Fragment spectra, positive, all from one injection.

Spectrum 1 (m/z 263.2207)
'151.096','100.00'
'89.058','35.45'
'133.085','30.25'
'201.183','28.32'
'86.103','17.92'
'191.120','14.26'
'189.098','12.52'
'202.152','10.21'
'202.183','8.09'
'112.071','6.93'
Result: [M+H]+ of C14H30O4, probably 2-[2-(2-octoxyethoxy)ethoxy]ethanol, CCCCCCCCOCCOCCOCCO. Likely class: Organooxygen compounds. This scan alone may not settle the call. Elutes at 5.1 min.
Assigned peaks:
- 151.096: C6H15O4+ (piece *OCCOCCOCCO)
Ranked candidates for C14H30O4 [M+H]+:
- 2-[2-(2-octoxyethoxy)ethoxy]ethanol, CCCCCCCCOCCOCCOCCO, p=71%
- 2-[2-[2-(2-ethylhexoxy)ethoxy]ethoxy]ethanol, CCCCC(CC)COCCOCCOCCO, p=3%
- not listed, p=26%

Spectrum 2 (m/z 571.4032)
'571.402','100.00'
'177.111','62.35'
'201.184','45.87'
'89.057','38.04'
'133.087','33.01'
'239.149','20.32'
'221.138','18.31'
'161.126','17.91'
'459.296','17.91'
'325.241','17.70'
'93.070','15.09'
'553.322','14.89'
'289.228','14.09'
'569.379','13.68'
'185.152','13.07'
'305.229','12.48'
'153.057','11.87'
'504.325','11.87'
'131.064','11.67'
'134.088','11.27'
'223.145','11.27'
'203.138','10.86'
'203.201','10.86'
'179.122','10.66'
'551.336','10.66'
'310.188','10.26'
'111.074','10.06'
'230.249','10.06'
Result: Tentative composition C28H59O11+. Elutes at 5.3 min.

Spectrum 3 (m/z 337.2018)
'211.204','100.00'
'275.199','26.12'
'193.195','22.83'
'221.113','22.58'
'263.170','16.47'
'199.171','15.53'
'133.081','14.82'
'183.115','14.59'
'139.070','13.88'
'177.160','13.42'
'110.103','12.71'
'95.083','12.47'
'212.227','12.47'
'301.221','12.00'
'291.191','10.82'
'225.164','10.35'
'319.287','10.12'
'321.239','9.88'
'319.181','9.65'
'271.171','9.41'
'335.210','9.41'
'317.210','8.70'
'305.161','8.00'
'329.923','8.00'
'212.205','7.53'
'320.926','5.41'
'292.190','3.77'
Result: Tentative composition C16H33O5S+. This scan alone may not settle the call. Some main peaks are unassigned, so the spectrum may be mixed. Elutes at 5.7 min.

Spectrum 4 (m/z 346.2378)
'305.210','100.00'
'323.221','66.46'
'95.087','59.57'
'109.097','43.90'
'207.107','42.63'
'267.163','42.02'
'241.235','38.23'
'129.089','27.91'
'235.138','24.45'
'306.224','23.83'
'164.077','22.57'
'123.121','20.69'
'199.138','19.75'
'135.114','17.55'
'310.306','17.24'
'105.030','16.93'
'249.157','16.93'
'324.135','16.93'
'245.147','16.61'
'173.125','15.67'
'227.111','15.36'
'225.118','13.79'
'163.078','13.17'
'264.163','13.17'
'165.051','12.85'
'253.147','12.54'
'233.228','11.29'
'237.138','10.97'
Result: Tentative composition C21H32NO3+. Some main peaks are unassigned, so the spectrum may be mixed. Elutes at 6.1 min.

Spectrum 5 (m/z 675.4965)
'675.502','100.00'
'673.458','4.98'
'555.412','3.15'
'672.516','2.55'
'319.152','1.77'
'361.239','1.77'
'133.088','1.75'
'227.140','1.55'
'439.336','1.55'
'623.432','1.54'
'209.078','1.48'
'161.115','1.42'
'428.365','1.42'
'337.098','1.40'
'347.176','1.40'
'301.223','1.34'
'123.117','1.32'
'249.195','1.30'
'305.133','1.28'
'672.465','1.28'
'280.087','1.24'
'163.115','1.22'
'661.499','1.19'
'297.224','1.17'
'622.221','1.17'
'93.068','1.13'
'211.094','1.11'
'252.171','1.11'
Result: Small ions: 123.117 C9H15+. No formula scored well. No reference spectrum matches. Elutes at 8.0 min.

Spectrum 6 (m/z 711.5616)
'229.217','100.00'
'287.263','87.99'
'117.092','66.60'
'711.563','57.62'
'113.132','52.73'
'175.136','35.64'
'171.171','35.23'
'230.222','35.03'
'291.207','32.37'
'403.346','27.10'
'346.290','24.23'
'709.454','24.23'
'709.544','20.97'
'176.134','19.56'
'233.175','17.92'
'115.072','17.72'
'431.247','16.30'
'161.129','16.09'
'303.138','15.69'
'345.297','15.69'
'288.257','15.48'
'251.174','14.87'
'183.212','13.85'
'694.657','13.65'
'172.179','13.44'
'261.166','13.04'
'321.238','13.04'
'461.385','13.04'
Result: Tentative composition C38H79O11+. This scan alone may not settle the call. Elutes at 8.2 min.

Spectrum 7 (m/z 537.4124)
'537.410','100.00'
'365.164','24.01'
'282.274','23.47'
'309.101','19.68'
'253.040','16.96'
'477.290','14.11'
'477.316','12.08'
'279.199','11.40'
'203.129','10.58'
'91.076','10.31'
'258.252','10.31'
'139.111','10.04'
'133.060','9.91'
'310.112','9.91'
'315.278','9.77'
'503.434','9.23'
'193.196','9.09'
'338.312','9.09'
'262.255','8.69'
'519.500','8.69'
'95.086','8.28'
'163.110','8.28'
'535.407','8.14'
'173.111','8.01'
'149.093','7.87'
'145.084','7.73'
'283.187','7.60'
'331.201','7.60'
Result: Tentative composition C32H57O6+. Another ion of the same compound would help confirm this. Elutes at 8.9 min.

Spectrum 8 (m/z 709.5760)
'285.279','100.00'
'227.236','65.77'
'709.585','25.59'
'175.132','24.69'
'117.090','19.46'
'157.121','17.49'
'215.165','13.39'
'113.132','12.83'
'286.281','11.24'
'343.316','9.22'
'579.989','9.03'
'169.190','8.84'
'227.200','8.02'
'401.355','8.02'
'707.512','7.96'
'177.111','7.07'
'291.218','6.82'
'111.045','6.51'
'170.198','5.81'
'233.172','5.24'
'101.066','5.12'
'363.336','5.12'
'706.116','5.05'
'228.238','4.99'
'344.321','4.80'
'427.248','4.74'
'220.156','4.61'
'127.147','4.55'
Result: Tentative composition C39H81O10+. This scan alone may not settle the call. Elutes at 9.1 min.
Assigned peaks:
- 113.132: C8H17+
- 117.090: C6H13O2+
- 127.147: C9H19+
- 175.132: C9H19O3+
- 215.165: C12H23O3+
- 227.200: C14H27O2+
- 227.236: C15H31O+
- 285.279: C18H37O2+
- 291.218: C15H31O5+
- 709.585: C39H81O10+ (precursor)
Ranked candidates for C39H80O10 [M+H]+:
- CCCCCCCCCCCCOC(C)COC(C)COC(C)COC(C)COC(C)COC(C)COC(C)COC(C)COC(C)CO, p=11%
- not listed, p=89%

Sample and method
Organism or sample type: Homo sapiens
Acquired on: maXis
Preparation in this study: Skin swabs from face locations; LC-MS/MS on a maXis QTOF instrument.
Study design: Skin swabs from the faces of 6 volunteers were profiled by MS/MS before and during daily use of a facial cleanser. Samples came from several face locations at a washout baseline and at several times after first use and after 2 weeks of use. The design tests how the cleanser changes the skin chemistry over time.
Material: facial skin swab
Treatment: Colgate facial cleanser
Time: day 1, 24 hours after first use
Data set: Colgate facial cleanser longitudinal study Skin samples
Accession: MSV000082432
